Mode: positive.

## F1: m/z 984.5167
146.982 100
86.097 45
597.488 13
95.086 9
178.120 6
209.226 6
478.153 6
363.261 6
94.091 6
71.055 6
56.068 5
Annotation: Small ions: 95.086 C7H11+, 86.097 C5H12N+. Possible markers: 86.097 (leucine or isoleucine immonium). Observed at 545 s.

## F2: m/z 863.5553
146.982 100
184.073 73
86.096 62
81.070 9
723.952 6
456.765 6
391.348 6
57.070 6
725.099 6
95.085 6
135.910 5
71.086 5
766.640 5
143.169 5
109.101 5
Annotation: Small ions: 95.085 C7H11+, 86.096 C5H12N+, 81.070 C6H9+, 71.086 C5H11+, 57.070 C4H9+. Observed at 536 s.

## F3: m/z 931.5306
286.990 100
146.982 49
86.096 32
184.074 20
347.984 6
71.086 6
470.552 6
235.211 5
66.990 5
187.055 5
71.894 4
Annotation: Small ions: 86.096 C5H12N+, 71.086 C5H11+. Observed at 499 s.

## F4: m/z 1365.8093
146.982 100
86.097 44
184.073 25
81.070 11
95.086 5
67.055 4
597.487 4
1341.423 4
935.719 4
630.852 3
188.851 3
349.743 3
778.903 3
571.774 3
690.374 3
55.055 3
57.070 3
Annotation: Small ions: 86.097 C5H12N+, 81.070 C6H9+. Observed at 530 s.

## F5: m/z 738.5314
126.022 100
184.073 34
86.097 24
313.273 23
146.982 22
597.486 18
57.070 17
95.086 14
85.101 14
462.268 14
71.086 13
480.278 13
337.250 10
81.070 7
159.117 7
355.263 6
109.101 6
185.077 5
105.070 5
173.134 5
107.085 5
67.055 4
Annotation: Small ions: 159.117 C12H15+, 109.101 C8H13+, 95.086 C7H11+, 86.097 C5H12N+, 85.101 C6H13+, 81.070 C6H9+, 71.086 C5H11+, 57.070 C4H9+. Observed at 502 s.

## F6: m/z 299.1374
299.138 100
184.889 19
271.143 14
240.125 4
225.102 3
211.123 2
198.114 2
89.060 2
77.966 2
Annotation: Best ion formula, uncertain: C17H19N2O3+. This scan alone may not settle the call. Confidence 0.68. Observed at 529 s.
Assigned peaks: 211.123: C14H15N2+ loss of C3H4O3 | 225.102: C14H13N2O+ loss of C3H6O2 | 240.125: C15H16N2O+• | 271.143: C16H19N2O2+ loss of CO | 299.138: C17H19N2O3+ (precursor)

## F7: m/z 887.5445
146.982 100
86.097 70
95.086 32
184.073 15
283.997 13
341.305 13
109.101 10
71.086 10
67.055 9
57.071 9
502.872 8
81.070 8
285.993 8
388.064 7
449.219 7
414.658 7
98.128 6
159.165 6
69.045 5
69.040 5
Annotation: Small ions: 109.101 C8H13+, 95.086 C7H11+, 86.097 C5H12N+, 81.070 C6H9+, 71.086 C5H11+, 69.045 C3H5N2+, 67.055 C5H7+, 57.071 C4H9+. Observed at 544 s.

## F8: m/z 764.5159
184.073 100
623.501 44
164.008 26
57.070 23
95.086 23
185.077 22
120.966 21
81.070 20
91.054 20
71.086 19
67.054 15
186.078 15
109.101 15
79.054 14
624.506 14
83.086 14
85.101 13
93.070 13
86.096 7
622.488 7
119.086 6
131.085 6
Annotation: Small ions: 131.085 C10H11+, 119.086 C9H11+, 109.101 C8H13+, 95.086 C7H11+, 93.070 C7H9+, 91.054 C7H7+, 86.096 C5H12N+, 85.101 C6H13+, 83.086 C6H11+, 81.070 C6H9+, 79.054 C6H7+, 71.086 C5H11+, 67.054 C5H7+, 57.070 C4H9+. Possible markers: 91.054 (benzyl or tropylium). Observed at 548 s.

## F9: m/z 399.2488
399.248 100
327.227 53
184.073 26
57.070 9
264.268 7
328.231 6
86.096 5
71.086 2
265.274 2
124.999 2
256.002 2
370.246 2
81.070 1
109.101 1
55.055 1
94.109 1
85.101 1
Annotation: Small ions: 86.096 C5H12N+, 57.070 C4H9+. Observed at 513 s.
